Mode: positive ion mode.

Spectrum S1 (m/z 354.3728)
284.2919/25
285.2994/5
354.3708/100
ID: Likely formula C23H47NO ([M+H]+, ion C23H48NO+). Class: Fatty Acyls. This scan alone may not settle the call. Observed at 696 s.
Ranked candidates for C23H47NO [M+H]+: amylamine-C18:0, CCCCCCCCCCCCCCCCCC(=O)NCCCCC 0.27; N-(3-methylbutyl)octadecanamide, CCCCCCCCCCCCCCCCCC(=O)NCCC(C)C 0.12; CCCCCNC(=O)CCCCCCCCCCCCCCC(C)C (in silico) 0.04; CCCCCCCCCCCCCCCCCC(=O)NCC(C)CC (in silico) 0.04; something else 0.53

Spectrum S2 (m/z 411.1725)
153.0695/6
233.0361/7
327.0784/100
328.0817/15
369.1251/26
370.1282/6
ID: Precursor loses C3H6 to 369.1251. Likely formula C24H27O4P ([M+H]+, ion C24H28O4P+). Class: Organic phosphoric acids and derivatives. Observed at 577 s.
Ranked candidates for C24H27O4P [M+H]+: Bis(2-isopropylphenyl) phenyl phosphate, CC(C)c1ccccc1OP(=O)(Oc1ccccc1)Oc1ccccc1C(C)C 0.18; something else 0.82

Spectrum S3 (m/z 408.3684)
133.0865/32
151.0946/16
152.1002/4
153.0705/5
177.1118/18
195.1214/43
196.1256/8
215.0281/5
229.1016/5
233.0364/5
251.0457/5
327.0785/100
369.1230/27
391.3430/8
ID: Composition C22H50NO5+; not identified further. This scan alone may not settle the call. Some main peaks are unassigned, so the spectrum may be mixed. Observed at 583 s.

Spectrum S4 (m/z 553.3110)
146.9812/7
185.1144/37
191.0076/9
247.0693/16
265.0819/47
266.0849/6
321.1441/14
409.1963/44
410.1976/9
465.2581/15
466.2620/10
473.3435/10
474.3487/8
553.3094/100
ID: Precursor loses HPO3 to 473.3435. Likely formula C24H51O10P ([M+Na]+, ion C24H51NaO10P+). Class: Organic phosphoric acids and derivatives. Observed at 482 s.
Ranked candidates for C24H51O10P [M+Na]+: tris[2-(2-butoxyethoxy)ethyl] phosphate, CCCCOCCOCCOP(=O)(OCCOCCOCCCC)OCCOCCOCCCC 0.48; tris[1-(1-butoxyethoxy)ethyl] phosphate, CCCCOC(C)OC(C)OP(=O)(OC(C)OC(C)OCCCC)OC(C)OC(C)OCCCC 0.03; CC(C)COCCOCCOP(=O)(OCCOCCOCC(C)C)OCCOCCOCC(C)C (in silico) 0.03; something else 0.46

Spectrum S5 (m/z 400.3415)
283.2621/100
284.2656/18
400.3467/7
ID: Tentative composition C23H46NO4+. Observed at 500 s.

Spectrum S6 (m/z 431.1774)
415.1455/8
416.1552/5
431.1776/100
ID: Tentative composition C26H27N2O2S+. Observed at 672 s.
Ranked candidates for C26H26N2O2S [M+H]+: CC(C)(C)c1ccc2oc(-c3ccc(-c4nc5cc(C(C)(C)C)ccc5o4)s3)nc2c1 0.32; CC1(C)CCN2CCC(C)(C)c3c2c1cc1cc(-c2nc4ccccc4s2)c(=O)oc31 0.21; something else 0.47

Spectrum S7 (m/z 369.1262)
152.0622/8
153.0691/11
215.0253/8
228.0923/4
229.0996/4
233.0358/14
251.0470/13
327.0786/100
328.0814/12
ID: Precursor loses C3H6 to 327.0786. [M+H]+ of C21H21O4P; a weak lead is diphenyl (4-propan-2-ylphenyl) phosphate, CC(C)c1ccc(OP(=O)(Oc2ccccc2)Oc2ccccc2)cc1 or something close to it. Class: Organic phosphoric acids and derivatives. Observed at 521 s.
Ranked candidates for C21H21O4P [M+H]+: 2-Isopropylphenyl diphenyl phosphate, CC(C)c1ccccc1OP(=O)(Oc1ccccc1)Oc1ccccc1 0.30; diphenyl (4-propan-2-ylphenyl) phosphate, CC(C)c1ccc(OP(=O)(Oc2ccccc2)Oc2ccccc2)cc1 0.19; diphenyl (3-propan-2-ylphenyl) phosphate, CC(C)c1cccc(OP(=O)(Oc2ccccc2)Oc2ccccc2)c1 0.03; something else 0.48

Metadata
Organism listed for the study: Homo sapiens
MS platform: maXis
Sample metadata: health: asthma; material: child mattress dust
Data set: Mattress Dust
